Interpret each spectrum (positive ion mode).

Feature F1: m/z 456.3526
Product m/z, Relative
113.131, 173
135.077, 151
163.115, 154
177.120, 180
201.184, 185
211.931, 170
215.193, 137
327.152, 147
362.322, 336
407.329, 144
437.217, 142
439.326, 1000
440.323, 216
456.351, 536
The ion is C22H50NO8+. This scan alone may not settle the call. Retention 5.3 min.

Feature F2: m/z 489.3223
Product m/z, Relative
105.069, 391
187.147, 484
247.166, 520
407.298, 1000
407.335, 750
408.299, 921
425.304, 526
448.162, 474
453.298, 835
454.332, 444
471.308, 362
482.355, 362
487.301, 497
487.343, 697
Ion formula probably C29H45O6+. Some main peaks are unassigned, so the spectrum may be mixed. Retention 5.3 min.

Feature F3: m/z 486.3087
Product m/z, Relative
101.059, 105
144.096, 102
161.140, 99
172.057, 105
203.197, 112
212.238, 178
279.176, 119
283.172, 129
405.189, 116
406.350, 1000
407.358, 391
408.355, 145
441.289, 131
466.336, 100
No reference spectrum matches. No confident formula. Mass differences fit CH3NO to 441.289. By mass alone: 161.140 C6H17N4O+. Retention 5.3 min.

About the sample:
Species: Homo sapiens
Instrument: maXis
Preparation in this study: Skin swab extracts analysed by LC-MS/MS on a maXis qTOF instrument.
Material: skin swab extract
Study: skin swabs
MassIVE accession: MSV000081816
